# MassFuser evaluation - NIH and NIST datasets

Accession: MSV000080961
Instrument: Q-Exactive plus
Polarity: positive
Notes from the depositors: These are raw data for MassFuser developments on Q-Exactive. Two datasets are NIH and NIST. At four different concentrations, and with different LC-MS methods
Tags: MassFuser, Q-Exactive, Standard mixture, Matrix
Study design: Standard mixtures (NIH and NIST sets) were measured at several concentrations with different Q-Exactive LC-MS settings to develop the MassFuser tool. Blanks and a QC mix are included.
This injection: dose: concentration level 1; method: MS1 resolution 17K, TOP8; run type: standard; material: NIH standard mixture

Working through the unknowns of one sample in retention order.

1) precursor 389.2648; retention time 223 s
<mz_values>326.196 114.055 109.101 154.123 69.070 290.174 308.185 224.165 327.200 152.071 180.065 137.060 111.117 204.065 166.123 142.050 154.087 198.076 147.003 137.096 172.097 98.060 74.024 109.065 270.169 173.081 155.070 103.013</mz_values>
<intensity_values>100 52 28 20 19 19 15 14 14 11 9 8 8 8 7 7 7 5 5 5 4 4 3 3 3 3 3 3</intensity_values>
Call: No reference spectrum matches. Candidate ion formulas, none certain: C19H37N2O6+ (92% of fragment height). The first would be C19H36N2O6 as [M+H]+. Assuming C19H37N2O6+: main product ions: 326.196 C17H28NO5+, 308.185 C17H26NO4+, 290.174 C17H24NO3+, 224.165 C13H22NO2+, 204.065 C11H10NO3+, 198.076 C9H12NO4+, 180.065 C9H10NO3+, 172.097 C8H14NO3+, 166.123 C10H16NO+, 154.123 C9H16NO+, 154.087 C8H12NO2+, 152.071 C8H10NO2+, 142.050 C6H8NO3+, 137.096 C9H13O+, 137.060 C8H9O2+, 114.055 C5H8NO2+, 111.117 C8H15+, 109.101 C8H13+, 69.070 C5H9+.

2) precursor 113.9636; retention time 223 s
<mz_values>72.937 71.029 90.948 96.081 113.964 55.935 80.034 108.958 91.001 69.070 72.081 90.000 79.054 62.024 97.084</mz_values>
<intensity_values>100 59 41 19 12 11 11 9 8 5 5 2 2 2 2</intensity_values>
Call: Likely iron adduct ion: FeC2H4NO+. (p = 0.97)

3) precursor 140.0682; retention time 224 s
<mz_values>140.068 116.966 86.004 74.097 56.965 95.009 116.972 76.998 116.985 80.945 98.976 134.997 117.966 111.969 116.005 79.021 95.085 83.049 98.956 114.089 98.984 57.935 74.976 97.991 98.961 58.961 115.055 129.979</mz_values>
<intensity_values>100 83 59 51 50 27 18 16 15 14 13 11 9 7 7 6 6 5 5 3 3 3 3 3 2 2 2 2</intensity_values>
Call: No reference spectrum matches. No confident formula.

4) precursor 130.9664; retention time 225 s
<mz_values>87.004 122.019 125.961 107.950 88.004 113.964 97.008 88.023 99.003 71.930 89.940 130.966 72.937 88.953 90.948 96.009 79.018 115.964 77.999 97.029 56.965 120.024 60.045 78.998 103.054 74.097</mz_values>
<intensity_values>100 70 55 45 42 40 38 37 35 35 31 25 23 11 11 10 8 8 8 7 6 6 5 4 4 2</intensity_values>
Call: Likely iron adduct ion: FeC2H5NO2+. (p = 0.97)

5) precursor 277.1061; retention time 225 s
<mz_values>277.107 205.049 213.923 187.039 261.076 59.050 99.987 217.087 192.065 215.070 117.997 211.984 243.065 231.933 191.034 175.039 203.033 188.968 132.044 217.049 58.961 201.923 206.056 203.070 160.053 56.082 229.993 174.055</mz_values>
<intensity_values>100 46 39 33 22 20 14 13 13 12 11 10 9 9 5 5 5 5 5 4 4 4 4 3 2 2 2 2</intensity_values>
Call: Likely formula C15H16O5 ([M+H]+, ion C15H17O5+). (p = 0.83).
Annotated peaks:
277.107 precursor
261.076 C14H13O5+ (CH4 lost)
243.065 C14H11O4+ (CH6O lost)
217.087 C13H13O3+ (C2H4O2 lost)
217.049 C12H9O4+ (C3H8O lost)
215.070 C13H11O3+ (C2H6O2 lost)
205.049 C11H9O4+ (C4H8O lost)
203.070 C12H11O3+ (C3H6O2 lost)
191.034 C10H7O4+ (C5H10O lost)
187.039 C11H7O3+ (C4H10O2 lost)
175.039 C10H7O3+
59.050 C3H7O+
Candidates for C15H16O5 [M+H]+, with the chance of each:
COC1c2cc3ccc(=O)oc3cc2OC1C(C)(C)O (in silico) (13%)
COC1c2c(ccc3ccc(=O)oc23)OC1C(C)(C)O (3%)
not listed (84%)

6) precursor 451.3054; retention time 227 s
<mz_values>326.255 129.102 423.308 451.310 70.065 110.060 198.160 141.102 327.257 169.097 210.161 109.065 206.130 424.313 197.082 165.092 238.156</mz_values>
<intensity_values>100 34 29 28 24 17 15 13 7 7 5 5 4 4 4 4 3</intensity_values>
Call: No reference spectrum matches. No confident formula. Small ions: 141.102 C7H13N2O+, 129.102 C6H13N2O+, 110.060 C6H8NO+, 70.065 C4H8N+. Often a marker: 70.065 (proline immonium); isomers are possible.

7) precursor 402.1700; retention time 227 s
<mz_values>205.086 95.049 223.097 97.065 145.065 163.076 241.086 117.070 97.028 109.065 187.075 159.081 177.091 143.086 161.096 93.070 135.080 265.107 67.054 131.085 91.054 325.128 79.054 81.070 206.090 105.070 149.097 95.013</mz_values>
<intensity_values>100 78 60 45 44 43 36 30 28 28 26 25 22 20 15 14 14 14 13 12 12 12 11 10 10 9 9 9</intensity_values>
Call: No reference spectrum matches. Candidate ion formulas, none certain: C25H24NO4+ (97% of fragment height). Assuming C25H24NO4+: fragment formulas: 241.086 C15H13O3+, 223.097 C12H15O4+, 205.086 C12H13O3+, 187.075 C12H11O2+, 177.091 C11H13O2+, 163.076 C10H11O2+, 161.096 C11H13O+, 159.081 C11H11O+, 149.097 C10H13O+, 145.065 C10H9O+, 143.086 C11H11+, 135.080 C9H11O+, 131.085 C10H11+, 117.070 C9H9+, 109.065 C7H9O+, 105.070 C8H9+, 97.065 C6H9O+, 97.028 C5H5O2+, 95.049 C6H7O+, 95.013 C5H3O2+, 93.070 C7H9+, 91.054 C7H7+, 81.070 C6H9+, 79.054 C6H7+, 67.054 C5H7+.

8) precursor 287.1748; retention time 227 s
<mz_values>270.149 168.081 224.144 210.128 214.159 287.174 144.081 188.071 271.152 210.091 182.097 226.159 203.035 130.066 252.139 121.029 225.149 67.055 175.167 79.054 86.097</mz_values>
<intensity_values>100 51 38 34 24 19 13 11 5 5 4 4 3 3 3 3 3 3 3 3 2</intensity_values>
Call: [M+H]+ of C17H22N2O2, probably CCCCCC1NC(C(=O)O)Cc2c1[nH]c1ccccc21. (p = 0.71).
Annotated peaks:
287.174 precursor
270.149 C17H20NO2+ (NH3 lost)
224.144 C16H18N+ (CH5NO2 lost)
214.159 C15H20N+ (C2H3NO2 lost)
210.128 C15H16N+ (C2H7NO2 lost)
210.091 C14H12NO+ (C3H11NO lost)
188.071 C11H10NO2+ (C6H13N lost)
168.081 C12H10N+
144.081 C10H10N+
Candidates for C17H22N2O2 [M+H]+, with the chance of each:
CCCCCC1NC(C(=O)O)Cc2c1[nH]c1ccccc21 (71%)
not listed (29%)

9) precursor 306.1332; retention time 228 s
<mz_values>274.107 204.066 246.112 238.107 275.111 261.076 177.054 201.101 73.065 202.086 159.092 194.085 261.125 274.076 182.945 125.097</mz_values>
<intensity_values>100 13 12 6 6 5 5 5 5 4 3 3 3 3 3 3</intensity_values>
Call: Best ion formula, uncertain: C16H20NO5+. (p = 0.88).
Annotated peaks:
274.107 C15H16NO4+ (CH4O lost)
261.076 C14H13O5+ (C2H7N lost)
246.112 C14H16NO3+ (C2H4O2 lost)
238.107 C12H16NO4+ (C4H4O lost)
204.066 C11H10NO3+
202.086 C12H12NO2+
177.054 C10H9O3+
73.065 C4H9O+
Candidates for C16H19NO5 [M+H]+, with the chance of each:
COC(=O)C1=C(C(=O)OC)C2C=CC1C1(C)N=C(OC)C21C (13%)
not listed (87%)

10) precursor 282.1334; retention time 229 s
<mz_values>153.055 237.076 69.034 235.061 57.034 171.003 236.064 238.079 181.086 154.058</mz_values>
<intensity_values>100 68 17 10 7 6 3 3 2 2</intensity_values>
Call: Best ion formula, uncertain: C14H20NO5+. (p = 0.70).
Annotated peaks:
237.076 C12H13O5+ (C2H7N lost)
153.055 C8H9O3+
69.034 C4H5O+
57.034 C3H5O+

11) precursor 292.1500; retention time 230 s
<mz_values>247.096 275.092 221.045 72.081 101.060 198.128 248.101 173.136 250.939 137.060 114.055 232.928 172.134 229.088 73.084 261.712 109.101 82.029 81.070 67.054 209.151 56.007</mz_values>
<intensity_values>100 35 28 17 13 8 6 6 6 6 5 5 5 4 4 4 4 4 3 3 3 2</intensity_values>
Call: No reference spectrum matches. No confident formula. Small ions: 114.055 C5H8NO2+, 101.060 C5H9O2+, 72.081 C4H10N+.

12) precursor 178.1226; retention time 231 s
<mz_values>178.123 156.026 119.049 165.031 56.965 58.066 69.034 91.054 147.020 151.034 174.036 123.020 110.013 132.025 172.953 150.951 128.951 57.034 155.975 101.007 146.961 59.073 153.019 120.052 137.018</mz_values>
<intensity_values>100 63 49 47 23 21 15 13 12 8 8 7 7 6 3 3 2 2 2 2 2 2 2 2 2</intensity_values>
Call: Best ion formula, uncertain: C11H16NO+.

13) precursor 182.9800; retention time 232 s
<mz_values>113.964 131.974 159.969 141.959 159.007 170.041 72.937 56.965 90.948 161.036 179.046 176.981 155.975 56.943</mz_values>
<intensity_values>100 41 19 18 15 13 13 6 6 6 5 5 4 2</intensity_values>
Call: Likely inorganic or metal-containing ion. (p = 0.80)

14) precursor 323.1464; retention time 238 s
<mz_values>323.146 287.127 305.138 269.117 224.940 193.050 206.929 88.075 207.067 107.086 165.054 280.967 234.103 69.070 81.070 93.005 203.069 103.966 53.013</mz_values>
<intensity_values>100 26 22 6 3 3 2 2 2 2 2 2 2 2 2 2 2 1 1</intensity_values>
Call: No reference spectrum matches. No confident formula. Small ions: 107.086 C8H11+, 88.075 C4H10NO+, 81.070 C6H9+, 69.070 C5H9+, 53.013 C2HN2+.

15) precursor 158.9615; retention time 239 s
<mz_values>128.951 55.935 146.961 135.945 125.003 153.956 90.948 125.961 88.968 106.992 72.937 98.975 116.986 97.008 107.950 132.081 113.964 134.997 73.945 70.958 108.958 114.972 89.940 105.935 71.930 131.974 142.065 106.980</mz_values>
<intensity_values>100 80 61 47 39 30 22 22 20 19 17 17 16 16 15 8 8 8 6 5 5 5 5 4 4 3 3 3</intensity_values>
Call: Likely inorganic or metal-containing ion. (p = 0.80)

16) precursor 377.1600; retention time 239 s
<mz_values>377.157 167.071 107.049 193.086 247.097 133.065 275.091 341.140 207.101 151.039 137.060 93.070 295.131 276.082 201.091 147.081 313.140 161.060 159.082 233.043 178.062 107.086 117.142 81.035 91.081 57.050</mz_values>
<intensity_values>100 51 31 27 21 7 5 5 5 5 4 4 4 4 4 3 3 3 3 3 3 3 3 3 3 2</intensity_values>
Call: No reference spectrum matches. Candidate ion formulas, none certain: C20H25O7+ (83% of fragment height). Assuming C20H25O7+: fragments: 341.140 C20H21O5+, 275.091 C15H15O5+, 247.097 C14H15O4+, 207.101 C12H15O3+, 201.091 C13H13O2+, 193.086 C11H13O3+, 167.071 C9H11O3+, 161.060 C10H9O2+, 151.039 C8H7O3+, 147.081 C10H11O+, 137.060 C8H9O2+, 133.065 C9H9O+, 107.086 C8H11+, 107.049 C7H7O+, 93.070 C7H9+.

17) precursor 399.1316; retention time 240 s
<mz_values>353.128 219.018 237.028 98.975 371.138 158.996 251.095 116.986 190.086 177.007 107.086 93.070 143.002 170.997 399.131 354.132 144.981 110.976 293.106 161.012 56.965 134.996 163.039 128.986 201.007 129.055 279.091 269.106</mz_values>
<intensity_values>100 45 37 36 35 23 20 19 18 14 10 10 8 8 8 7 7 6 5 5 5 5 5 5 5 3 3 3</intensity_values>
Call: Likely calcium adduct ion: CaC15H25N3O7+. (p = 0.64)

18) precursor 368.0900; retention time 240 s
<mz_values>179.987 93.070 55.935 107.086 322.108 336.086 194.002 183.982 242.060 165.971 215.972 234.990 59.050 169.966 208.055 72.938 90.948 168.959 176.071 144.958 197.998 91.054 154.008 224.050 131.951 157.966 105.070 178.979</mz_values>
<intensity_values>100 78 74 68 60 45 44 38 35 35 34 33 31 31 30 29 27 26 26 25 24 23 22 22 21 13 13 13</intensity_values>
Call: Likely iron adduct ion: FeC14H22N3O5+. (p = 0.73)

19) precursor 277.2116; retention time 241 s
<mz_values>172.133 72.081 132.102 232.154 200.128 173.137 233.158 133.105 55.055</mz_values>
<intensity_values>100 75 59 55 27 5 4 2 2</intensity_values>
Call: Best ion formula, uncertain: C13H29N2O4+. (p = 0.88).
Annotated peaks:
232.154 C11H22NO4+ (C2H7N lost)
200.128 C10H18NO3+ (C3H11NO lost)
172.133 C9H18NO2+
132.102 C6H14NO2+
72.081 C4H10N+
